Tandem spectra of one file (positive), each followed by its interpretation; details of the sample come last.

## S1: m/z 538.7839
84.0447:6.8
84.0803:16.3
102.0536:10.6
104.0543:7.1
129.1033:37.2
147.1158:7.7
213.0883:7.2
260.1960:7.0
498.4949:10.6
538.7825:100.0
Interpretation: Low-mass fragments fit 84.0803 C5H10N+, 84.0447 C4H6NO+. Retention time: 2.3 min.

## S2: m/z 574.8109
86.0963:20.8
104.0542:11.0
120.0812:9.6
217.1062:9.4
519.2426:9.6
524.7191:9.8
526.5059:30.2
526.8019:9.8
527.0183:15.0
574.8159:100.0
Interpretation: Low-mass fragments fit 120.0812 C8H10N+, 86.0963 C5H12N+. Retention time: 2.5 min.

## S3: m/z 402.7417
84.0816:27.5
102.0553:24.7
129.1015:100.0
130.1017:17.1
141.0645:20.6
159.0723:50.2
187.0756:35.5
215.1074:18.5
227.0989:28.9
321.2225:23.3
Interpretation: Low-mass fragments fit 102.0553 C4H8NO2+. Retention time: 2.5 min.

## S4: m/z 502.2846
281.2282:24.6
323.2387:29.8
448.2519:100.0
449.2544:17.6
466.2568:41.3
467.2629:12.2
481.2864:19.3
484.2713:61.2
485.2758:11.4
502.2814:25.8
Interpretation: [M+H]+ of C25H43NO7S; a weak lead is CC(CC(=O)NCCS(=O)(=O)O)C1CCC2C3C(O)CC4CC(O)CCC4(C)C3CC(O)C12C or something close to it. Likely class: Steroids and steroid derivatives. Confidence 0.51. Retention time: 3.6 min.
Peak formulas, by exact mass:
502.2814: C25H44NO7S+ (precursor)
484.2713: C25H42NO6S+ loss of H2O
448.2519: C25H38NO4S+ loss of 3 H2O

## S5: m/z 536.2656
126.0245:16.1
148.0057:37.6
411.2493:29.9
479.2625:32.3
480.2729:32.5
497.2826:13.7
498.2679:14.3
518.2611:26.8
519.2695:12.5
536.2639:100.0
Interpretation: Ion formula C26H43NNaO7S+; adduct and structure open. Retention time: 3.7 min.

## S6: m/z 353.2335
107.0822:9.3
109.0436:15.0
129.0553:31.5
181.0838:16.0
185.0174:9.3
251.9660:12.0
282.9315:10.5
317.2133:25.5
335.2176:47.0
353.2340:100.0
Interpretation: Ion formula C20H33O5+; adduct and structure open. This scan alone may not settle the call. Retention time: 3.8 min.

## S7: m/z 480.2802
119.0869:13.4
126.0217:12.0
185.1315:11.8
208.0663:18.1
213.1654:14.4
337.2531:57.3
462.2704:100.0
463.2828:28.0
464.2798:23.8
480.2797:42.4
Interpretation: Best ion formula, uncertain: C26H42NO5S+. This scan alone may not settle the call. Retention time: 4.2 min.

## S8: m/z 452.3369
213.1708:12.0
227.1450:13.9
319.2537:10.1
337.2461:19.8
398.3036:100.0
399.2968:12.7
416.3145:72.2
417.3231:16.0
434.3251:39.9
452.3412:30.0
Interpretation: Ion C26H46NO5+, likely [M+H]+ of C26H45NO5; structure open. Confidence 0.75. Retention time: 4.6 min.
Peak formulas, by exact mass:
452.3412: C26H46NO5+ (precursor)
434.3251: C26H44NO4+ loss of H2O
417.3231: C26H43NO3+•
416.3145: C26H42NO3+ loss of 2 H2O
Possible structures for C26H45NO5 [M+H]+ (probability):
0.10 COC(=O)CCC(C)C1CCC2C3C(O)CC4CC(O)(CN)CCC4(C)C3CC(O)C12C
0.04 CC(CCC(=O)NCCO)C1CCC2C3C(O)C(O)C4CC(O)CCC4(C)C3CCC12C (in silico)
0.03 CC(CCC(=O)OCCN)C1CCC2C3C(O)CC4CC(O)CCC4(C)C3CC(O)C12C
0.83 something else

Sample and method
Organism: Mus musculus
MS platform: maXis
Material: small intestine
Treatment: control with PIC
Dataset: CalTech murine model autism study
Tags: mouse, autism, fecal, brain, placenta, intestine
